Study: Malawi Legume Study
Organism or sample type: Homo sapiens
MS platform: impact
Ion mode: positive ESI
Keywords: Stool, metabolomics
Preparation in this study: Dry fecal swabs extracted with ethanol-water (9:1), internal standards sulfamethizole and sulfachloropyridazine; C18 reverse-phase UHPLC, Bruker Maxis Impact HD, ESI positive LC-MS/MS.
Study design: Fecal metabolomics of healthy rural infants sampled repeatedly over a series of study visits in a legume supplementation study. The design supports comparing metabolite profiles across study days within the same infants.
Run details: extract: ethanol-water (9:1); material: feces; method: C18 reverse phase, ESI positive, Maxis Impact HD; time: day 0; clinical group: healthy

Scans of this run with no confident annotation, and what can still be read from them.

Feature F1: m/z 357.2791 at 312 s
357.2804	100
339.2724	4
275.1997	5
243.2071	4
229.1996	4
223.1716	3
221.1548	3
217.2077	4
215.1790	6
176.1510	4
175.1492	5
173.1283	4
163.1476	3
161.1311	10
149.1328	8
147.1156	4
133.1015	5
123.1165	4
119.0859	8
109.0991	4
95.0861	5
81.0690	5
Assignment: Ion formula C24H37O2+; adduct and structure open.

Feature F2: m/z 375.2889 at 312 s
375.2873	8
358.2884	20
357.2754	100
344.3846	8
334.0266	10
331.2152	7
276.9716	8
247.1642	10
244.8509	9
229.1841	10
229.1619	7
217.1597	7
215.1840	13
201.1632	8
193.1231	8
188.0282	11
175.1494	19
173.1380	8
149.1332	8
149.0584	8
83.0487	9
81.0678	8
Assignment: Ion formula C24H39O3+; adduct and structure open.

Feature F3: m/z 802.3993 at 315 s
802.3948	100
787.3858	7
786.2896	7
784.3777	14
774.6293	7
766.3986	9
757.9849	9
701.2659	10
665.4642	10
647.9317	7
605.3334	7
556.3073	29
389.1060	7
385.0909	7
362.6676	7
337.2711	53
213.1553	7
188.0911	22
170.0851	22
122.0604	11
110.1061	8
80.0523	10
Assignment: By mass alone: 122.0604 C7H8NO+. Formula: undetermined. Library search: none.

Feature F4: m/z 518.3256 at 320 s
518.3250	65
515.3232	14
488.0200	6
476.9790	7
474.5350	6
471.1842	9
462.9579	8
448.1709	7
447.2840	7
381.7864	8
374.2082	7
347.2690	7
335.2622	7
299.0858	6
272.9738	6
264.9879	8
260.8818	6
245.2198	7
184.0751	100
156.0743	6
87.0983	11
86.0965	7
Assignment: Tentatively the lipid LPC 18:3 (C26H48NO7P, [M+H]+). This scan alone may not settle the call.
Peak formulas, by exact mass: 518.3250: C26H49NO7P+ precursor; 374.2082: C18H33NO5P+; 184.0751: C12H10NO+; 86.0965: C5H12N+

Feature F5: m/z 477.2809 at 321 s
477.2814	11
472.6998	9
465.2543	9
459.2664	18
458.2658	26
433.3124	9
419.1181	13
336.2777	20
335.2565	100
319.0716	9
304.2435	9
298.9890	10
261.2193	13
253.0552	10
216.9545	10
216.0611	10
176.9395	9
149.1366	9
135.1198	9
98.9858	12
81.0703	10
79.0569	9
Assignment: By mass alone: 81.0703 C6H9+. Formula candidates: C25H42NaO7+, score 0.09. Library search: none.

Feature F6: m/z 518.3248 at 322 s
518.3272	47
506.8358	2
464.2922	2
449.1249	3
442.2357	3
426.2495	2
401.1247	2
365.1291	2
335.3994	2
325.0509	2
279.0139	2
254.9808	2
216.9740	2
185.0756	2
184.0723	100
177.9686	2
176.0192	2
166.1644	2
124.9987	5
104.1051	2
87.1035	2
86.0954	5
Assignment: Ion formula C26H49NO7P+; adduct and structure open. This scan alone may not settle the call.
Peak formulas, by exact mass: 518.3272: C26H49NO7P+ precursor; 184.0723: C9H12O4+•

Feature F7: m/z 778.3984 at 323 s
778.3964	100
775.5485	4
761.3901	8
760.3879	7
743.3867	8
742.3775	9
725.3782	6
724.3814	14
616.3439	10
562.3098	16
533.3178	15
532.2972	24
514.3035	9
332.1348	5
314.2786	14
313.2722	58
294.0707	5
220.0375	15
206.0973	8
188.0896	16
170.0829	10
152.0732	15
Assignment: Precursor loses H2O to 760.3879, 2 H2O to 742.3775, C6H10O5 to 616.3439. Formula: undetermined. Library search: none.

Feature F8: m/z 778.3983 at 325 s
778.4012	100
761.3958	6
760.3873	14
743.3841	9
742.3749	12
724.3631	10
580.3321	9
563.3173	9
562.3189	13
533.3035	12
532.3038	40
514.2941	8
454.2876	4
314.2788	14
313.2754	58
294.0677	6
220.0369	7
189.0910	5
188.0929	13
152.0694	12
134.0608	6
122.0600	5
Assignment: Precursor loses H2O to 760.3873. By mass alone: 122.0600 C7H8NO+. Formula: undetermined. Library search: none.

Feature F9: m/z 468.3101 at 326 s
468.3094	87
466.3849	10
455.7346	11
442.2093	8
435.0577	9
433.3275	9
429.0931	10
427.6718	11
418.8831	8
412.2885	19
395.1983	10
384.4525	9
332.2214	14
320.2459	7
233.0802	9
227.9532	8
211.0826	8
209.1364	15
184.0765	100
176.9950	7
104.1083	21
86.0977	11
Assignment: Best ion formula, uncertain: C22H47NO7P+.
Peak formulas, by exact mass: 468.3094: C22H47NO7P+ precursor; 332.2214: C20H30NO3+; 184.0765: C12H10NO+; 176.9950: C5H6O5P+

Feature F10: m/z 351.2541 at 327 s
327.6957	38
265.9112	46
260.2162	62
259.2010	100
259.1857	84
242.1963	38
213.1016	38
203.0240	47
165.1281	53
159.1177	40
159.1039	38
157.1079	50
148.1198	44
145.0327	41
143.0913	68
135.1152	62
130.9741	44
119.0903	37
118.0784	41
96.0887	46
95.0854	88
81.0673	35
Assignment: By mass alone: 165.1281 C11H17O+, 95.0854 C7H11+. Formula: undetermined. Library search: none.

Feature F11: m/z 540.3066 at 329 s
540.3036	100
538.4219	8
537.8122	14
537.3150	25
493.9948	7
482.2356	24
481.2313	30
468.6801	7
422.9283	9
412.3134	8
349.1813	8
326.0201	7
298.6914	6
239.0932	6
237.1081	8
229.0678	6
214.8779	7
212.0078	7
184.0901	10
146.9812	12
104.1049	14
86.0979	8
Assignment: Ion formula C26H48NNaO7P+; adduct and structure open. This ion alone may not settle the call.

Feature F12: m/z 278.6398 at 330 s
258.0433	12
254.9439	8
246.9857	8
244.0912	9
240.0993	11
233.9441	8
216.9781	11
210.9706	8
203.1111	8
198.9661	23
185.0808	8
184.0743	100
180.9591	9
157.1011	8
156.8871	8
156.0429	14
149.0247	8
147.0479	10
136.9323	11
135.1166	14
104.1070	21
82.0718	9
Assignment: Formula: undetermined. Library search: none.

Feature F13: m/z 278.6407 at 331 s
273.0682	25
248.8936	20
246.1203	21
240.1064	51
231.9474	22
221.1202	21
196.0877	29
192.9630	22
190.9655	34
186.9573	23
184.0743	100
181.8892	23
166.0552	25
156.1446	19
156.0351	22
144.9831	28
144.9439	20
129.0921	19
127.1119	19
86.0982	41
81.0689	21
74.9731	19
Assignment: Formula: undetermined. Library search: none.

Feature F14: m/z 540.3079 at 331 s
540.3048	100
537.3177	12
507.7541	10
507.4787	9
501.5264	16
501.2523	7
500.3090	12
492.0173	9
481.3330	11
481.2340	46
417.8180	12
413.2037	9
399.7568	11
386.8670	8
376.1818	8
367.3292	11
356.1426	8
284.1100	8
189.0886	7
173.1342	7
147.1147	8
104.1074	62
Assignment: Best ion formula, uncertain: C26H48NNaO7P+. This scan alone may not settle the call.

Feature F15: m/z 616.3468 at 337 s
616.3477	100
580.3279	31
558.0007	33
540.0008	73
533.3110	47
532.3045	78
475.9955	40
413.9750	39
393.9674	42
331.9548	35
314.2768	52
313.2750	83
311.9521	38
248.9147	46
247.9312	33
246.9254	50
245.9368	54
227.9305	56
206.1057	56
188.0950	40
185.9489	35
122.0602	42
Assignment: Ion formula C27H55NO12P+; adduct and structure open. This scan alone may not settle the call.

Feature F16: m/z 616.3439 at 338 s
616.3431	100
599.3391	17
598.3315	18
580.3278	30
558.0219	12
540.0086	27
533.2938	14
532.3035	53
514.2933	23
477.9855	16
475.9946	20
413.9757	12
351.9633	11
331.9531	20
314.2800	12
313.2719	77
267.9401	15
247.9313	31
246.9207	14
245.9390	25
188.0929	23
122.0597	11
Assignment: Best ion formula, uncertain: C27H55NO12P+. This scan alone may not settle the call.

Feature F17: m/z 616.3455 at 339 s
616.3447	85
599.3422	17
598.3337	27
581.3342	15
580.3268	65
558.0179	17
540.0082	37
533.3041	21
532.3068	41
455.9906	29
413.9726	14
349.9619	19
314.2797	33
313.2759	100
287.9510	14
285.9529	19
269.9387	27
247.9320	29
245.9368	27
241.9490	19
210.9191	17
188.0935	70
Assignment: Best ion formula, uncertain: C27H55NO12P+. This scan alone may not settle the call.

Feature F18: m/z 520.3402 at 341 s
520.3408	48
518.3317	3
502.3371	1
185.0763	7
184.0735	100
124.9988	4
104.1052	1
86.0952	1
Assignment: C26H51NO7P+; most likely C26H50NO7P as [M+H]+. No structure assigned.
Peak formulas, by exact mass: 520.3408: C26H51NO7P+ precursor; 184.0735: C5H15NO4P+

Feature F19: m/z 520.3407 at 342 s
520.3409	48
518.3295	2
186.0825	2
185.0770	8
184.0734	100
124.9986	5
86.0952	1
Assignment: Probably LPC 18:2, C26H50NO7P, as [M+H]+.
Peak formulas, by exact mass: 520.3409: C26H51NO7P+ precursor; 184.0734: C5H15NO4P+

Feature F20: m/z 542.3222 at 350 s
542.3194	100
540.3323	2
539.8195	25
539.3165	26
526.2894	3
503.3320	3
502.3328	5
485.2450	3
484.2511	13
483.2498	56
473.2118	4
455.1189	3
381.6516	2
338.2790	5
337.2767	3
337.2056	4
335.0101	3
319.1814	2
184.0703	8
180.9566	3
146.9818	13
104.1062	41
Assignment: Tentatively the lipid LPC 18:2 (C26H50NO7P, [M+Na]+).
Peak formulas, by exact mass: 542.3194: C26H50NNaO7P+ precursor; 526.2894: C25H46NNaO7P+ loss of CH4; 483.2498: C23H41NaO7P+ loss of C3H9N; 146.9818: C2H5NaO4P+; 104.1062: C5H14NO+

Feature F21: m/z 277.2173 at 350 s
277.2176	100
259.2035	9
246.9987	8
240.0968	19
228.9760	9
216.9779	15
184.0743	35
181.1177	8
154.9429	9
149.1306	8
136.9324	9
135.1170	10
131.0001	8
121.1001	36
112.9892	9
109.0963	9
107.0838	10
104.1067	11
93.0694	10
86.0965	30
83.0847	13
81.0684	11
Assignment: By mass alone: 135.1170 C10H15+, 93.0694 C7H9+, 86.0965 C5H12N+. Formula: undetermined. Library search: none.

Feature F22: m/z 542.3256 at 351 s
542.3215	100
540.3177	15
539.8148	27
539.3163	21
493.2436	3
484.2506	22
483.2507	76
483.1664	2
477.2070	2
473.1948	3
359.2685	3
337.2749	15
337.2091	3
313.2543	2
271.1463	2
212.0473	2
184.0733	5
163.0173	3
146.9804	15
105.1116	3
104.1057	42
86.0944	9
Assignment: Best ion formula, uncertain: C28H49NO7P+.
